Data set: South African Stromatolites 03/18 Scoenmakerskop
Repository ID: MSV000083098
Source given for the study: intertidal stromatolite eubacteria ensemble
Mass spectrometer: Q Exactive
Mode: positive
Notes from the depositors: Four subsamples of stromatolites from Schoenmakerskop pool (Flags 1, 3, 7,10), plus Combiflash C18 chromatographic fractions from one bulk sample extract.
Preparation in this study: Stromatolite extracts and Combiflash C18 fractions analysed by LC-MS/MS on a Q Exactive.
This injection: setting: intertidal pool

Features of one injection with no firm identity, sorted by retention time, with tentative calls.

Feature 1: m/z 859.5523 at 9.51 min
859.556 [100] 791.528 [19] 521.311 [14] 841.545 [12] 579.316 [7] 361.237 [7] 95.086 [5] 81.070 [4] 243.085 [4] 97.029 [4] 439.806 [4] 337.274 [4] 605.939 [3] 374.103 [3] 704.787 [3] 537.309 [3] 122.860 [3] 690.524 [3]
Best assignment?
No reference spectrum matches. Formula: undetermined. Fragments with one fitting formula: 97.029 C5H5O2+, 95.086 C7H11+, 81.070 C6H9+.

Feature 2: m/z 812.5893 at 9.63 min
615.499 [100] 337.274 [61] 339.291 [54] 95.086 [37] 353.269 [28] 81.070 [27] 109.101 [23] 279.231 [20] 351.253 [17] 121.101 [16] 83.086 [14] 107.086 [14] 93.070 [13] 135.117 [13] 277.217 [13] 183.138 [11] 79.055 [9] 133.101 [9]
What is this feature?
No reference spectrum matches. Formula: undetermined. Fragments with one fitting formula: 135.117 C10H15+, 133.101 C10H13+, 121.101 C9H13+, 109.101 C8H13+, 107.086 C8H11+, 95.086 C7H11+, 93.070 C7H9+, 83.086 C6H11+, 81.070 C6H9+, 79.055 C6H7+.

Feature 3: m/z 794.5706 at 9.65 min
307.227 [100](C19H31O3+) 337.273 [93](C21H37O3+) 95.086 [69](C7H11+) 81.070 [62](C6H9+) 512.289 [57](C27H45O7P+•) 109.101 [56](C8H13+) 91.904 [54] 135.117 [45](C10H15+) 497.293 [45] 499.312 [44] 79.054 [38](C6H7+) 268.956 [36] 197.193 [36] 354.311 [36] 497.210 [35] 152.032 [35] 91.039 [35](C3H7O3+) 84.926 [33]
What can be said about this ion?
A weak lead: PE 40:4;O, C45H82NO9P, [M+H-H2O]+. Estimated probability 0.53.

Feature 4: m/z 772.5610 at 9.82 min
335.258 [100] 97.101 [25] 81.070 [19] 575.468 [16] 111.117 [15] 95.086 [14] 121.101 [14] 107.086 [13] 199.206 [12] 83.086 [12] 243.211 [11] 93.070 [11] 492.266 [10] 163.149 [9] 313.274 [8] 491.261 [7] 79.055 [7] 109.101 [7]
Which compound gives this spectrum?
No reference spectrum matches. Formula: undetermined. Fragments with one fitting formula: 163.149 C12H19+, 121.101 C9H13+, 111.117 C8H15+, 109.101 C8H13+, 107.086 C8H11+, 97.101 C7H13+, 95.086 C7H11+, 93.070 C7H9+, 83.086 C6H11+, 81.070 C6H9+, 79.055 C6H7+.

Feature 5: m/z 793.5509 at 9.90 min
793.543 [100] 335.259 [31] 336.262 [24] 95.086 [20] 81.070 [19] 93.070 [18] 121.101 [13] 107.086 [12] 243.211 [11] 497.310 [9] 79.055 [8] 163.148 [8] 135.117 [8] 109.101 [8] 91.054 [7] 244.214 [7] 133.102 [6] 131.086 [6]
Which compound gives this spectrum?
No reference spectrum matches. Formula: undetermined. Fragments with one fitting formula: 163.148 C12H19+, 135.117 C10H15+, 133.102 C10H13+, 131.086 C10H11+, 121.101 C9H13+, 109.101 C8H13+, 107.086 C8H11+, 95.086 C7H11+, 93.070 C7H9+, 91.054 C7H7+, 81.070 C6H9+, 79.055 C6H7+.

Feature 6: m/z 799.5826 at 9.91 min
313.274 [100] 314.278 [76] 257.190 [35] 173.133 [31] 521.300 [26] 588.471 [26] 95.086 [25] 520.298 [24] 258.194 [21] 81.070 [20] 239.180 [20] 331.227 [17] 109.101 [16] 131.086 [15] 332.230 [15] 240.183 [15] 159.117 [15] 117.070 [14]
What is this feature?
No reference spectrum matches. Formula: undetermined. Fragments with one fitting formula: 173.133 C13H17+, 159.117 C12H15+, 131.086 C10H11+, 117.070 C9H9+, 109.101 C8H13+, 95.086 C7H11+, 81.070 C6H9+.

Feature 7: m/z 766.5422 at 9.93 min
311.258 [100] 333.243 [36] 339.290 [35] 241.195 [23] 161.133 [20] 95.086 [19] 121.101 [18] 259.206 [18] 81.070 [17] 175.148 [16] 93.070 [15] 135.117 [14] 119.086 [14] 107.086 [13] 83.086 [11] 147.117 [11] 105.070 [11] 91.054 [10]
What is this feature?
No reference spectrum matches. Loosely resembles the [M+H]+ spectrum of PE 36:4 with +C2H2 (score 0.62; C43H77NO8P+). Formula: undetermined. Fragments with one fitting formula: 161.133 C12H17+, 147.117 C11H15+, 135.117 C10H15+, 121.101 C9H13+, 119.086 C9H11+, 107.086 C8H11+, 105.070 C8H9+, 95.086 C7H11+, 93.070 C7H9+, 91.054 C7H7+, 83.086 C6H11+, 81.070 C6H9+.

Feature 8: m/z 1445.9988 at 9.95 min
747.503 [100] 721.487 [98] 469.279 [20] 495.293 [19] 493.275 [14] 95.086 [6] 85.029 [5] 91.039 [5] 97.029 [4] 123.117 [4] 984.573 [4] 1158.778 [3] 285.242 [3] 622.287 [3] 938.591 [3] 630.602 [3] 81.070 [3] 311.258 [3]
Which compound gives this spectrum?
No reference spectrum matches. Formula: undetermined. Fragments with one fitting formula: 95.086 C7H11+, 85.029 C4H5O2+.

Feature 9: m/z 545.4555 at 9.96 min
545.457 [100](C35H61O4+ (precursor)) 95.086 [46](C7H11+) 81.070 [41](C6H9+) 109.101 [25](C8H13+) 121.101 [18](C9H13+) 135.117 [17](C10H15+) 123.117 [15](C9H15+) 93.070 [15](C7H9+) 83.086 [13](C6H11+) 107.086 [13](C8H11+) 97.101 [11](C7H13+) 79.054 [9](C6H7+) 149.133 [9](C11H17+) 133.101 [7](C10H13+) 235.206 [6](C16H27O+) 137.133 [6](C10H17+) 489.431 [5](C32H57O3+ (loss of C3H4O)) 147.117 [5](C11H15+)
What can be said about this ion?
Tentative composition C35H61O4+. Estimated probability 0.70.

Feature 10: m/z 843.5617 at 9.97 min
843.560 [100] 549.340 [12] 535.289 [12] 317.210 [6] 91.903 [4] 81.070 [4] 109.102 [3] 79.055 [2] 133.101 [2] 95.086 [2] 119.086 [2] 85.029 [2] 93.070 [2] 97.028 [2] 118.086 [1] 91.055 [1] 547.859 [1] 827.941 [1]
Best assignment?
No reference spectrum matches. Formula: undetermined. Fragments with one fitting formula: 133.101 C10H13+, 119.086 C9H11+, 118.086 C5H12NO2+, 109.102 C8H13+, 97.028 C5H5O2+, 95.086 C7H11+, 93.070 C7H9+, 91.055 C7H7+, 85.029 C4H5O2+, 81.070 C6H9+, 79.055 C6H7+.

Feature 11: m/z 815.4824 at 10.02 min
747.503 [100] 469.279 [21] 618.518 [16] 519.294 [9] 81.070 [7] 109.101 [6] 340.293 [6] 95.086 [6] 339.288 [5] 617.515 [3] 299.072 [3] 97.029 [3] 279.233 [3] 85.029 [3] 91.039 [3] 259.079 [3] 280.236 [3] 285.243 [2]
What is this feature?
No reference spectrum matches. Formula: undetermined. Fragments with one fitting formula: 109.101 C8H13+, 95.086 C7H11+, 81.070 C6H9+.

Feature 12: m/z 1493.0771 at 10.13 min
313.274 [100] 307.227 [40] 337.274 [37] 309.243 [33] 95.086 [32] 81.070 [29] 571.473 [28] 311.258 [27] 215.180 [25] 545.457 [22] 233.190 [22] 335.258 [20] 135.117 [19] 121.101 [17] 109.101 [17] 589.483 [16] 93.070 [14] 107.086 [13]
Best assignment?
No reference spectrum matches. Formula: undetermined. Fragments with one fitting formula: 135.117 C10H15+, 121.101 C9H13+, 109.101 C8H13+, 107.086 C8H11+, 95.086 C7H11+, 93.070 C7H9+, 81.070 C6H9+.

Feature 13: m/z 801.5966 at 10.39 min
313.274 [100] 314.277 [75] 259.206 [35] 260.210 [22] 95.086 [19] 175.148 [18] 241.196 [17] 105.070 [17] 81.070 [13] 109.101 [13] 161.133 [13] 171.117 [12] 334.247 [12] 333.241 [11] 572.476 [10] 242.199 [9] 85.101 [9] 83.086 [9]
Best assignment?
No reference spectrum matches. Formula: undetermined. Fragments with one fitting formula: 171.117 C13H15+, 161.133 C12H17+, 109.101 C8H13+, 105.070 C8H9+, 95.086 C7H11+, 85.101 C6H13+, 83.086 C6H11+, 81.070 C6H9+.

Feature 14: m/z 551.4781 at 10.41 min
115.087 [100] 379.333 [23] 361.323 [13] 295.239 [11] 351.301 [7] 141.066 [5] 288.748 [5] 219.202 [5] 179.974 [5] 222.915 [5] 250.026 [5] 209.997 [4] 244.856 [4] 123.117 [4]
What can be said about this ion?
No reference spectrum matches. Ranked ion formulas (unconfirmed): C33H63N2O4+, score 0.68. If right, neutral C33H62N2O4, [M+H]+. Assuming C33H63N2O4+: assigned ions: 379.333 C23H43N2O2+, 361.323 C23H41N2O+, 351.301 C21H39N2O2+, 295.239 C17H31N2O2+, 141.066 C6H9N2O2+, 123.117 C9H15+, 115.087 C5H11N2O+.

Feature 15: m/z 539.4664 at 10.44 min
285.243 [100](C17H33O3+) 311.258 [47](C19H35O3+) 521.456 [37](C33H61O4+ (loss of H2O)) 95.086 [26](C7H11+) 81.070 [20](C6H9+) 83.086 [17](C6H11+) 109.101 [12](C8H13+) 85.101 [10](C6H13+) 121.101 [10](C9H13+) 97.101 [10](C7H13+) 211.206 [9](C14H27O+) 313.274 [8](C19H37O3+) 111.117 [7](C8H15+) 135.117 [7](C10H15+) 123.117 [7](C9H15+) 237.222 [6](C16H29O+) 137.133 [5](C10H17+) 283.228 [5](C17H31O3+)
Best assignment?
Likely formula C33H62O5 ([M+H]+, ion C33H63O5+). Class: Glycerolipids. Estimated probability 0.86.

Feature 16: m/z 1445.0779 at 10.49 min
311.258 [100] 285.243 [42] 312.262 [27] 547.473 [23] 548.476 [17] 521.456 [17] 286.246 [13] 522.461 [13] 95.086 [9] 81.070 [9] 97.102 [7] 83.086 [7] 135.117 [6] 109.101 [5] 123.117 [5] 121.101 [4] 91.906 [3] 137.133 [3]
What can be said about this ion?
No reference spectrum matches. Formula: undetermined. Fragments with one fitting formula: 135.117 C10H15+, 97.102 C7H13+, 95.086 C7H11+, 83.086 C6H11+, 81.070 C6H9+.

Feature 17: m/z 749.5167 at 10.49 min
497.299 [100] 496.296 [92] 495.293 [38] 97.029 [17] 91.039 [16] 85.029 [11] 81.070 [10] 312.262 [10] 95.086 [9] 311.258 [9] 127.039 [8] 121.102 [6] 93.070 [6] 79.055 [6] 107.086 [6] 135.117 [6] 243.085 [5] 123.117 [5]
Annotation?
Tentative composition C38H73N2O12+. A better scan would help confirm this.

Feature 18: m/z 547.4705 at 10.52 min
547.472 [100](C35H63O4+ (precursor)) 95.086 [46](C7H11+) 81.070 [45](C6H9+) 121.101 [29](C9H13+) 83.086 [27](C6H11+) 135.117 [23](C10H15+) 109.101 [21](C8H13+) 97.101 [19](C7H13+) 123.117 [14](C9H15+) 107.086 [13](C8H11+) 93.070 [13](C7H9+) 79.054 [10](C6H7+) 237.221 [10](C16H29O+) 137.132 [9](C10H17+) 111.117 [6](C8H15+) 85.101 [6](C6H13+) 149.133 [5](C11H17+) 311.258 [5](C19H35O3+)
What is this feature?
Tentative composition C35H63O4+.

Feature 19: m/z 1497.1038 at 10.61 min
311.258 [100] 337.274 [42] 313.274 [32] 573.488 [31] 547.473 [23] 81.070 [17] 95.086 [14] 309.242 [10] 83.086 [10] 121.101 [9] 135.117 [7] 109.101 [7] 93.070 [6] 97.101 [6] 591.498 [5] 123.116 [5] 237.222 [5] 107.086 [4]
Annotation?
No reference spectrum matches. Formula: undetermined. Fragments with one fitting formula: 135.117 C10H15+, 121.101 C9H13+, 109.101 C8H13+, 97.101 C7H13+, 95.086 C7H11+, 93.070 C7H9+, 83.086 C6H11+, 81.070 C6H9+.

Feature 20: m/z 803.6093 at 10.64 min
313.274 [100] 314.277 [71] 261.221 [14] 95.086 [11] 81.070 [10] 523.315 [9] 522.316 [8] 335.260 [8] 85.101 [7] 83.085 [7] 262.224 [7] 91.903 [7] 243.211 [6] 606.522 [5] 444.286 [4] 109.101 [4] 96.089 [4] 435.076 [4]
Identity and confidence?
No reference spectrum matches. Formula: undetermined. Fragments with one fitting formula: 95.086 C7H11+, 85.101 C6H13+, 83.085 C6H11+, 81.070 C6H9+.

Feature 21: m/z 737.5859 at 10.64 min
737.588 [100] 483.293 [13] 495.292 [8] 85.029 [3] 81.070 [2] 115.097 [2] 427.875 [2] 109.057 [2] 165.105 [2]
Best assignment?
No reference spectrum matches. Formula: undetermined. Fragments with one fitting formula: 85.029 C4H5O2+, 81.070 C6H9+.

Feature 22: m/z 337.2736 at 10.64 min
337.274 [100](C21H37O3+ (precursor)) 81.070 [43](C6H9+) 95.086 [37](C7H11+) 109.101 [23](C8H13+) 83.086 [17](C6H11+) 121.101 [15](C9H13+) 97.102 [12](C7H13+) 133.101 [11](C10H13+) 107.085 [11](C8H11+) 263.237 [10](C18H31O+ (loss of C3H6O2)) 79.055 [9](C6H7+) 93.070 [9](C7H9+) 91.054 [7](C7H7+) 135.118 [6](C10H15+) 123.117 [6](C9H15+) 111.117 [6](C8H15+) 161.134 [6] 149.132 [6]
What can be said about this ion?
Likely formula C21H38O4 ([M+H-H2O]+, ion C21H37O3+). Estimated probability 0.87.

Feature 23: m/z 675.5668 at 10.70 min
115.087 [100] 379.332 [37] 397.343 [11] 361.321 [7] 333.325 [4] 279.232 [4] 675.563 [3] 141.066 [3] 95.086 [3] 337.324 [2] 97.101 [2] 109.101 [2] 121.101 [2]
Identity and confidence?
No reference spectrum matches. Ranked ion formulas (unconfirmed): C41H75N2O5+, score 0.42. Fragments with one fitting formula: 115.087 C5H11N2O+.

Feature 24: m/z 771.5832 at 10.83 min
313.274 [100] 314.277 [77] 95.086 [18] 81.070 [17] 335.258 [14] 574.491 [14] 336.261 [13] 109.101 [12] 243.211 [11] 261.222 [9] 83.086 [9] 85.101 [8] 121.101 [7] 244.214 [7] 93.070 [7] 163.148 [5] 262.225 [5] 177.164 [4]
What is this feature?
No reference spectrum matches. Formula: undetermined. Fragments with one fitting formula: 163.148 C12H19+, 121.101 C9H13+, 109.101 C8H13+, 95.086 C7H11+, 93.070 C7H9+, 85.101 C6H13+, 83.086 C6H11+, 81.070 C6H9+.

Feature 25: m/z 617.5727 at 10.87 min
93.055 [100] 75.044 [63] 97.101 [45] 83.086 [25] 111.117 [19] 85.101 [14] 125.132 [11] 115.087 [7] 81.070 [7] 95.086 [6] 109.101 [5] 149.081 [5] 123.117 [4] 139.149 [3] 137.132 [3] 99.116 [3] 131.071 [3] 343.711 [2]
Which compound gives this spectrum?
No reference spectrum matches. Ranked ion formulas (unconfirmed): C37H77O6+, score 0.85. If right, neutral C37H76O6, [M+H]+. Assuming C37H77O6+: fragments: 149.081 C6H13O4+, 125.132 C9H17+, 123.117 C9H15+, 111.117 C8H15+, 109.101 C8H13+, 97.101 C7H13+, 95.086 C7H11+, 93.055 C3H9O3+, 85.101 C6H13+, 83.086 C6H11+, 81.070 C6H9+, 75.044 C3H7O2+.
